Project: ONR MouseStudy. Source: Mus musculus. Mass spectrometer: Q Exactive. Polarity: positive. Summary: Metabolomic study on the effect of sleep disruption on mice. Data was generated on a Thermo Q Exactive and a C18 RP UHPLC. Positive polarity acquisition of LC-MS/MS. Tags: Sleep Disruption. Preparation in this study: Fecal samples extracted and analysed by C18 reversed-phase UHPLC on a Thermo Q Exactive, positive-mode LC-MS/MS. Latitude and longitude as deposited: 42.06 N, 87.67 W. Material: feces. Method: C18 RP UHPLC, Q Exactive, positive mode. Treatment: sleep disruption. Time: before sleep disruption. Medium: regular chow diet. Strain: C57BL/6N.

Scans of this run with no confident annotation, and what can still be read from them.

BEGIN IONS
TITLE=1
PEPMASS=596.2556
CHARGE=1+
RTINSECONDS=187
81.0701 5 C6H9+
95.0856 5 C7H11+
107.0856 8 C8H11+
119.0857 5 C9H11+
126.0220 78 C2H8NO3S+
133.1013 5
145.1012 7 C11H13+
147.1169 5 C11H15+
157.1014 6 C12H13+
159.1170 12 C12H15+
185.1326 8 C14H17+
199.1482 16 C15H19+
208.0640 24 C7H14NO4S+
209.1326 27 C16H17+
211.1481 7 C16H19+
213.1640 13 C16H21+
223.1483 5 C17H19+
225.1640 7 C17H21+
227.1435 25 C16H19O+
227.1787 11 C17H23+
241.1951 7 C18H25+
319.2419 34 C24H31+
320.2453 9
337.2524 67 C24H33O+
338.2560 19
462.2674 100
463.2706 34
480.2774 9 C22H42NO10+
END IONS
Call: [M+H]+ of C26H45NO10S2; a weak lead is 3-Sulfocholyltaurine, CC(CCC(=O)NCCS(=O)(=O)O)C1CCC2C3C(O)CC4CC(OS(=O)(=O)O)CCC4(C)C3CC(O)C12C or something close to it. Class: Steroids and steroid derivatives.
Candidates for C26H45NO10S2 [M+H]+, with the chance of each: 3-Sulfocholyltaurine, CC(CCC(=O)NCCS(=O)(=O)O)C1CCC2C3C(O)CC4CC(OS(=O)(=O)O)CCC4(C)C3CC(O)C12C (0.40) | CC(CCC(=O)NCCS(=O)(=O)O)C1CCC2C3C(OS(=O)(=O)O)CC4CC(O)CCC4(C)C3CC(O)C12C (0.13) | CC(CCC(=O)NCCS(=O)(=O)O)C1CCC2C3C(OS(=O)(=O)O)C(O)C4CC(O)CCC4(C)C3CCC12C (0.06) | something else (0.41)

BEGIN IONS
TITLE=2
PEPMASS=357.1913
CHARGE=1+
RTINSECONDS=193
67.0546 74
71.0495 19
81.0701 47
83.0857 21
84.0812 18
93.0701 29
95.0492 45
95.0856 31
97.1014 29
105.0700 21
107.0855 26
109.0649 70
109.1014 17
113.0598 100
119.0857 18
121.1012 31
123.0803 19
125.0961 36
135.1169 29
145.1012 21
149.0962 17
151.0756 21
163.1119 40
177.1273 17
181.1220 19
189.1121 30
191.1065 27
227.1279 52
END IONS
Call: Mass differences fit C6H12O6 to 177.1273. Low-mass fragments fit 145.1012 C11H13+, 135.1169 C10H15+, 119.0857 C9H11+, 109.1014 C8H13+, 107.0855 C8H11+, 105.0700 C8H9+, 97.1014 C7H13+, 95.0856 C7H11+, 93.0701 C7H9+, 84.0812 C5H10N+, 83.0857 C6H11+, 81.0701 C6H9+, 67.0546 C5H7+. Tentative formulas, best first: C19H25N4O3+ (score 0.21, explains 100%).

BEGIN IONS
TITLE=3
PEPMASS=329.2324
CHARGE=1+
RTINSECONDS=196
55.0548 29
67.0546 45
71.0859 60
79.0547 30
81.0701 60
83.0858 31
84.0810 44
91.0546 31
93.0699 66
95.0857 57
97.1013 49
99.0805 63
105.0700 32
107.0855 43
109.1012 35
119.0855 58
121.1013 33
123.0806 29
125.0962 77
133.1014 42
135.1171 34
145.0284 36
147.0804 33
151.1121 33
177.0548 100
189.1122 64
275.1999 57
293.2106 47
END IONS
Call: Mass differences fit 2 H2O to 293.2106, 3 H2O to 275.1999. Low-mass fragments fit 135.1171 C10H15+, 119.0855 C9H11+, 109.1012 C8H13+, 107.0855 C8H11+, 105.0700 C8H9+, 97.1013 C7H13+, 95.0857 C7H11+, 93.0699 C7H9+, 91.0546 C7H7+, 84.0810 C5H10N+, 83.0858 C6H11+, 81.0701 C6H9+, 79.0547 C6H7+, 71.0859 C5H11+, 67.0546 C5H7+, 55.0548 C4H7+.

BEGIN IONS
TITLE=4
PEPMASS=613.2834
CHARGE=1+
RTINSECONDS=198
110.0713 4
126.0220 40 C2H8NO3S+
159.1170 6 C12H15+
199.1480 8 C15H19+
202.0840 8
208.0639 13 C7H14NO4S+
209.1324 16
213.1638 7 C16H21+
227.1434 15 C16H19O+
227.1786 6 C17H23+
241.1950 5 C18H25+
299.1168 5
300.1207 5
319.2419 22
320.2449 7
321.1566 7
337.2523 46
338.2556 13
365.1475 28 C16H29O5S2+
366.1492 6
462.2674 100
463.2705 30
480.2776 33
481.2808 12
490.2315 4 C23H40NO6S2+
498.2881 16 C23H48NO6S2+
499.2921 4
516.2989 6 C26H46NO7S+ loss of H3NO3S
END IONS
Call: [M+NH4]+ of C26H45NO10S2; a weak lead is 3-Sulfocholyltaurine, CC(CCC(=O)NCCS(=O)(=O)O)C1CCC2C3C(O)CC4CC(OS(=O)(=O)O)CCC4(C)C3CC(O)C12C or something close to it. Class: Steroids and steroid derivatives.
Candidates for C26H45NO10S2 [M+NH4]+, with the chance of each: 3-Sulfocholyltaurine, CC(CCC(=O)NCCS(=O)(=O)O)C1CCC2C3C(O)CC4CC(OS(=O)(=O)O)CCC4(C)C3CC(O)C12C (0.28) | CC(CCC(=O)NCCS(=O)(=O)O)C1CCC2C3C(OS(=O)(=O)O)CC4CC(O)CCC4(C)C3CC(O)C12C (0.14) | CC(CCC(=O)NCCS(=O)(=O)O)C1CCC2C3C(O)CC4CC(O)CCC4(C)C3CC(OS(=O)(=O)O)C12C (in silico) (0.03) | something else (0.55)

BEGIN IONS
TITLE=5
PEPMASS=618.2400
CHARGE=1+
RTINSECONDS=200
70.0654 17 C4H8N+
72.0810 7 C4H10N+
81.0701 3
84.0809 7 C5H10N+
86.0966 23 C5H12N+
104.0528 3
110.0720 3
116.0706 6 C5H10NO2+
120.0808 12 C8H10N+
130.0865 3
136.0754 8 C8H10NO+
148.0040 100
148.0734 8 C7H11NNaO+
190.0834 6 C9H13NNaO2+
202.0844 13 C10H13NNaO2+
207.1139 2
293.2101 3
319.2423 2
395.2560 25
396.2585 6
484.2477 20
485.2536 6
492.2445 7
502.2609 17
503.2622 7
520.2693 25 C26H43NNaO6S+ loss of H2O4S
521.2722 3
538.2810 3
END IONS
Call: [M+Na]+ of C26H45NO10S2; a weak lead is 3-Sulfocholyltaurine, CC(CCC(=O)NCCS(=O)(=O)O)C1CCC2C3C(O)CC4CC(OS(=O)(=O)O)CCC4(C)C3CC(O)C12C or something close to it. Class: Steroids and steroid derivatives.
Candidates for C26H45NO10S2 [M+Na]+, with the chance of each: 3-Sulfocholyltaurine, CC(CCC(=O)NCCS(=O)(=O)O)C1CCC2C3C(O)CC4CC(OS(=O)(=O)O)CCC4(C)C3CC(O)C12C (0.13) | CC(CCC(=O)NCCS(=O)(=O)O)C1CCC2C3C(OS(=O)(=O)O)CC4CC(O)CCC4(C)C3CC(O)C12C (0.09) | CC(CCC(=O)NCCS(=O)(=O)O)C1CCC2C3C(OS(=O)(=O)O)C(O)C4CC(O)CCC4(C)C3CCC12C (0.07) | something else (0.71)

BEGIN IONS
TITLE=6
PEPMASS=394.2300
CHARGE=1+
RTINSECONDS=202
67.0546 35 C5H7+
69.0703 28 C5H9+
71.0859 19 C5H11+
79.0544 26 C6H7+
81.0701 46 C6H9+
84.0809 26 C5H10N+
86.0966 22 C5H12N+
93.0699 34 C7H9+
95.0492 19 C6H7O+
95.0856 47 C7H11+
99.0805 28 C6H11O+
105.0700 20 C8H9+
107.0493 20 C7H7O+
107.0858 27 C8H11+
109.1013 29 C8H13+
111.0804 19 C7H11O+
119.0856 20 C9H11+
121.1014 29
133.1010 32
135.1167 33 C10H15+
137.0960 24 C9H13O+
147.1169 24 C11H15+
161.1328 22 C12H17+
277.2157 100 C18H29O2+
278.2194 24
293.2111 18 C18H29O3+
295.2264 39 C18H31O3+ loss of C2HN3O2
377.2315 33
END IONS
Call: Tentative composition C20H32N3O5+. This scan alone may not settle the call.

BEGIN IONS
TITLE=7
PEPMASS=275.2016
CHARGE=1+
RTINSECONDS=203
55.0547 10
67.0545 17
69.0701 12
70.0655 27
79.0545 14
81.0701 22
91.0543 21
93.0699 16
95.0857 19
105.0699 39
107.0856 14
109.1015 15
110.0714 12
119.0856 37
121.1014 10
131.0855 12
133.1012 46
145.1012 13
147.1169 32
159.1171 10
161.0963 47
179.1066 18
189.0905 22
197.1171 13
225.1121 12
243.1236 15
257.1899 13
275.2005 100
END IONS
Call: Mass differences fit H2O to 257.1899. Low-mass fragments fit 159.1171 C12H15+, 147.1169 C11H15+, 145.1012 C11H13+, 131.0855 C10H11+, 119.0856 C9H11+, 109.1015 C8H13+, 107.0856 C8H11+, 105.0699 C8H9+, 95.0857 C7H11+, 93.0699 C7H9+, 91.0543 C7H7+, 81.0701 C6H9+, 79.0545 C6H7+, 70.0655 C4H8N+, 69.0701 C5H9+, 67.0545 C5H7+, 55.0547 C4H7+.

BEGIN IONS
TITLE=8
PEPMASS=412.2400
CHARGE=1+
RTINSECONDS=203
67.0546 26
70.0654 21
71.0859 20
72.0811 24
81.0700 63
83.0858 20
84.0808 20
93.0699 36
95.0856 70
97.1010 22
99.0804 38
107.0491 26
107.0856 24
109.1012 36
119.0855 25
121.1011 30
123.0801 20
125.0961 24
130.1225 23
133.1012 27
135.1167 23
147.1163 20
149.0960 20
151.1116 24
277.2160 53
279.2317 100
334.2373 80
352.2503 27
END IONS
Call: Low-mass fragments fit 135.1167 C10H15+, 119.0855 C9H11+, 109.1012 C8H13+, 107.0856 C8H11+, 97.1010 C7H13+, 95.0856 C7H11+, 93.0699 C7H9+, 84.0808 C5H10N+, 83.0858 C6H11+, 81.0700 C6H9+, 72.0811 C4H10N+, 71.0859 C5H11+, 70.0654 C4H8N+, 67.0546 C5H7+.

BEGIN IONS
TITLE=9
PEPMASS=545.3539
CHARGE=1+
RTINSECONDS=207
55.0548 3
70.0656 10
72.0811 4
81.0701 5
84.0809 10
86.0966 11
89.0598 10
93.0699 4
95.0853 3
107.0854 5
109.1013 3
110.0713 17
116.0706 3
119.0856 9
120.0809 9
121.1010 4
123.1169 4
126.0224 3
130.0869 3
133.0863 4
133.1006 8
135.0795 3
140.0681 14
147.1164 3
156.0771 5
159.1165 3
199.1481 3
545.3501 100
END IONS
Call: Low-mass fragments fit 159.1165 C12H15+, 147.1164 C11H15+, 130.0869 C6H12NO2+, 123.1169 C9H15+, 120.0809 C8H10N+, 119.0856 C9H11+, 116.0706 C5H10NO2+, 109.1013 C8H13+, 107.0854 C8H11+, 95.0853 C7H11+, 93.0699 C7H9+, 89.0598 C4H9O2+, 86.0966 C5H12N+, 84.0809 C5H10N+, 81.0701 C6H9+, 72.0811 C4H10N+, 70.0656 C4H8N+, 55.0548 C4H7+.

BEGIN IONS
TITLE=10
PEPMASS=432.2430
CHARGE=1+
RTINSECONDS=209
67.0547 22 C5H7+
69.0701 29 C5H9+
74.0604 24 C3H8NO+
81.0702 30 C6H9+
87.0442 32 C4H7O2+
95.0858 22 C7H11+
99.0807 19 C6H11O+
102.0552 25 C4H8NO2+
107.0856 20 C8H11+
109.1014 30 C8H13+
118.0863 100 C5H12NO2+
120.0656 79 C4H10NO3+
121.1013 18
125.0964 35 C8H13O+
133.1013 18
146.0272 53 C5H8NO2S+
146.0812 89 C6H12NO3+
158.0271 32 C6H8NO2S+
173.1176 21 C9H17O3+
204.1050 26 C9H18NO2S+
228.1054 72 C11H18NO2S+
240.1059 20 C12H18NO2S+
246.1157 34 C11H20NO3S+
293.2107 36 C18H29O3+
300.1258 49 C14H22NO4S+
304.1213 22 C13H22NO5S+
414.2318 48 C21H36NO5S+ loss of H2O
432.2406 64 C21H38NO6S+ precursor
END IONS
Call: Tentative composition C21H38NO6S+. This scan alone may not settle the call.

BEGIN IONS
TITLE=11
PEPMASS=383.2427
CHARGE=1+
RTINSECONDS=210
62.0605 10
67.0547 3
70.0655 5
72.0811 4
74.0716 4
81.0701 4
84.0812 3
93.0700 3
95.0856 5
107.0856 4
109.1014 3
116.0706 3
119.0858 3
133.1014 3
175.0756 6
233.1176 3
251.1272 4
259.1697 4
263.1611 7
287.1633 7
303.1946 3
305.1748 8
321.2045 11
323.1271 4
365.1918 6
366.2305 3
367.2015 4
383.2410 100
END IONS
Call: Low-mass fragments fit 119.0858 C9H11+, 116.0706 C5H10NO2+, 109.1014 C8H13+, 107.0856 C8H11+, 95.0856 C7H11+, 93.0700 C7H9+, 84.0812 C5H10N+, 81.0701 C6H9+, 74.0716 C2H8N3+, 72.0811 C4H10N+, 70.0655 C4H8N+, 67.0547 C5H7+, 62.0605 C2H8NO+.

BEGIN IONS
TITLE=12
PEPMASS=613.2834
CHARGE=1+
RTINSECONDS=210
70.0655 5 C4H8N+
86.0966 8 C5H12N+
95.0857 5 C7H11+
107.0856 4 C8H11+
110.0715 4
121.1013 4
126.0219 40 C2H8NO3S+
145.1013 4 C11H13+
159.1171 7 C12H15+
184.0736 7
199.1482 7 C15H19+
206.1180 6 C12H16NO2+
208.0641 12 C7H14NO4S+
209.1329 14
213.1640 8 C16H21+
227.1432 15 C16H19O+
227.1798 7 C17H23+
319.2423 22
320.2470 5
337.2523 43
338.2556 11
462.2672 100
463.2708 31
480.2773 33 C22H42NO10+
481.2800 12
498.2883 17 C23H48NO6S2+
499.2923 6
516.2995 6 C26H46NO7S+ loss of H3NO3S
END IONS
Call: [M+NH4]+ of C26H45NO10S2; a weak lead is 3-Sulfocholyltaurine, CC(CCC(=O)NCCS(=O)(=O)O)C1CCC2C3C(O)CC4CC(OS(=O)(=O)O)CCC4(C)C3CC(O)C12C or something close to it. Class: Steroids and steroid derivatives.
Candidates for C26H45NO10S2 [M+NH4]+, with the chance of each: 3-Sulfocholyltaurine, CC(CCC(=O)NCCS(=O)(=O)O)C1CCC2C3C(O)CC4CC(OS(=O)(=O)O)CCC4(C)C3CC(O)C12C (0.28) | CC(CCC(=O)NCCS(=O)(=O)O)C1CCC2C3C(OS(=O)(=O)O)CC4CC(O)CCC4(C)C3CC(O)C12C (0.14) | CC(CCC(=O)NCCS(=O)(=O)O)C1CCC2C3C(O)CC4CC(O)CCC4(C)C3CC(OS(=O)(=O)O)C12C (in silico) (0.03) | something else (0.55)

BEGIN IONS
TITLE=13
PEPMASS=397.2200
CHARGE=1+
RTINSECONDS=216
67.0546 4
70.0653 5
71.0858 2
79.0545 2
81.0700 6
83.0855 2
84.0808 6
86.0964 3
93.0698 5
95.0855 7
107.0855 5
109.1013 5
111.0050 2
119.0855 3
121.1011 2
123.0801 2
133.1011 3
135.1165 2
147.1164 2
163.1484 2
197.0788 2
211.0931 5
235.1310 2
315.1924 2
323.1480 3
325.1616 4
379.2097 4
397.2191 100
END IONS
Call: Mass differences fit H2O to 379.2097. Low-mass fragments fit 163.1484 C12H19+, 135.1165 C10H15+, 119.0855 C9H11+, 109.1013 C8H13+, 107.0855 C8H11+, 95.0855 C7H11+, 93.0698 C7H9+, 86.0964 C5H12N+, 84.0808 C5H10N+, 83.0855 C6H11+, 81.0700 C6H9+, 79.0545 C6H7+, 71.0858 C5H11+, 70.0653 C4H8N+, 67.0546 C5H7+.

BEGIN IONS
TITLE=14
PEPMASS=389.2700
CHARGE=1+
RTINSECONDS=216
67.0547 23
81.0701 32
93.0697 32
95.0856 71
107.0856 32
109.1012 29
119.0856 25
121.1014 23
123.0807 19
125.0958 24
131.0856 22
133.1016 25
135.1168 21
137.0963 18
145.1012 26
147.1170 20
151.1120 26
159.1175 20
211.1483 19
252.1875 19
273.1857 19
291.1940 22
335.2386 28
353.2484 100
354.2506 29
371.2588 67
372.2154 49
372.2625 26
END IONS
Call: Mass differences fit H2O to 371.2588, 2 H2O to 353.2484, 3 H2O to 335.2386. Low-mass fragments fit 159.1175 C12H15+, 147.1170 C11H15+, 145.1012 C11H13+, 135.1168 C10H15+, 131.0856 C10H11+, 119.0856 C9H11+, 109.1012 C8H13+, 107.0856 C8H11+, 95.0856 C7H11+, 93.0697 C7H9+, 81.0701 C6H9+, 67.0547 C5H7+.

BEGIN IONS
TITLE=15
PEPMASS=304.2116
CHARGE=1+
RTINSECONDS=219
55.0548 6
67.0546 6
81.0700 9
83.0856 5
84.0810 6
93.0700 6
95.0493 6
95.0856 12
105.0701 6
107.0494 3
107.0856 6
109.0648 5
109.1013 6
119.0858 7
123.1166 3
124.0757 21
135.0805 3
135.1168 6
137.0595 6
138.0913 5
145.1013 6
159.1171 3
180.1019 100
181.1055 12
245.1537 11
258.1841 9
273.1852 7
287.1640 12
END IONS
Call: Low-mass fragments fit 145.1013 C11H13+, 135.1168 C10H15+, 119.0858 C9H11+, 109.1013 C8H13+, 107.0856 C8H11+, 105.0701 C8H9+, 95.0856 C7H11+, 93.0700 C7H9+, 84.0810 C5H10N+, 83.0856 C6H11+, 81.0700 C6H9+, 67.0546 C5H7+, 55.0548 C4H7+.

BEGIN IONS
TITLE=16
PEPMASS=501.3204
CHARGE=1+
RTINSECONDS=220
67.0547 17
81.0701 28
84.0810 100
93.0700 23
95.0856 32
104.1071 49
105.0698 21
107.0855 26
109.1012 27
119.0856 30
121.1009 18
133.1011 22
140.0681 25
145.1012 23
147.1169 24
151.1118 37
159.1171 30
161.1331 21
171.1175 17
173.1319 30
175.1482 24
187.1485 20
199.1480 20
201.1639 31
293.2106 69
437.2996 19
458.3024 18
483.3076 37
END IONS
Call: Mass differences fit H2O to 483.3076. Low-mass fragments fit 171.1175 C13H15+, 161.1331 C12H17+, 159.1171 C12H15+, 147.1169 C11H15+, 145.1012 C11H13+, 119.0856 C9H11+, 109.1012 C8H13+, 107.0855 C8H11+, 105.0698 C8H9+, 104.1071 C5H14NO+, 95.0856 C7H11+, 93.0700 C7H9+, 84.0810 C5H10N+, 81.0701 C6H9+, 67.0547 C5H7+. Tentative formulas, best first: C25H45N2O8+ (score 0.08, explains 96%).

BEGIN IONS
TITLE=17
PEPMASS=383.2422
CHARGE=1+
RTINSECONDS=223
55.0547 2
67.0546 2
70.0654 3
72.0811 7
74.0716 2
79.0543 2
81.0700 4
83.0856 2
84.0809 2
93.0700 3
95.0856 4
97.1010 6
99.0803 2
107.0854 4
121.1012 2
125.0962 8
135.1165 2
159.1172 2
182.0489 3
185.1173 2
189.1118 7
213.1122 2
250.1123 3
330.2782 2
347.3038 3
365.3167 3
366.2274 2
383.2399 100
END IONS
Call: Low-mass fragments fit 159.1172 C12H15+, 135.1165 C10H15+, 107.0854 C8H11+, 97.1010 C7H13+, 95.0856 C7H11+, 93.0700 C7H9+, 84.0809 C5H10N+, 83.0856 C6H11+, 81.0700 C6H9+, 79.0543 C6H7+, 74.0716 C2H8N3+, 72.0811 C4H10N+, 70.0654 C4H8N+, 67.0546 C5H7+, 55.0547 C4H7+.

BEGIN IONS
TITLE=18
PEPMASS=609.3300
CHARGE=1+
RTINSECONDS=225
70.0655 5 C4H8N+
81.0449 2
81.0700 5 C6H9+
83.0859 2
84.0808 2
86.0961 5 C5H12N+
107.0854 2
109.1011 3
110.0711 6 C5H8N3+
122.0712 100 C6H8N3+
123.0742 5
125.0964 3
139.0976 7 C6H11N4+
167.0929 10 C7H11N4O+
173.1169 3
180.1018 38 C10H14NO2+
181.1050 3
197.0795 2
251.0960 9
253.1113 9
269.1068 3
289.1823 2
297.1011 27 C20H13N2O+
298.1058 6
299.1164 6
303.1684 18
315.1121 6 C20H15N2O2+
609.3293 22 C33H45N4O7+ precursor
END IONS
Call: Tentative composition C33H45N4O7+. This scan alone may not settle the call.
Candidates for C33H44N4O7 [M+H]+, with the chance of each: CCC1=C(C)C(Cc2[nH]c(Cc3[nH]c(CC4NC(=O)C(C)=C4CCO)c(C)c3CCC(=O)O)c(CCC(=O)O)c2C)NC1=O (0.19) | CC=C1C(=O)NC(Cc2[nH]c(Cc3[nH]c(=CC4NC(=O)C(C)C4CC)c(=CO)c3CCC(=O)O)c(CCC(=O)O)c2C)C1C (0.03) | CCC1C(=O)NC(Cc2[nH]c(Cc3[nH]c(C=C4NC(=O)C(C)C4CC)c(C)c3CCC(=O)O)c(CCC(=O)O)c2C)C1=CO (0.03) | something else (0.75)

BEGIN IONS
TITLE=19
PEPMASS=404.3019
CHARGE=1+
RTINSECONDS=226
58.0655 2
62.0605 1
67.0545 1
74.0604 2
81.0700 3
86.0601 20 C4H8NO+
93.0700 2
95.0855 3
104.0706 100 C4H10NO2+
105.0743 4
107.0854 2
109.1011 2
121.1011 2
123.1168 1
125.0961 2
139.1118 3
149.0962 2
155.1065 2
159.1170 1
167.1066 2
173.1174 3
204.1594 16 C10H22NO3+
205.1622 2
277.2164 1
290.1957 1
292.2263 2
362.1120 1
404.3014 12 C21H42NO6+ precursor
END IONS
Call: Tentative composition C21H42NO6+. This scan alone may not settle the call.
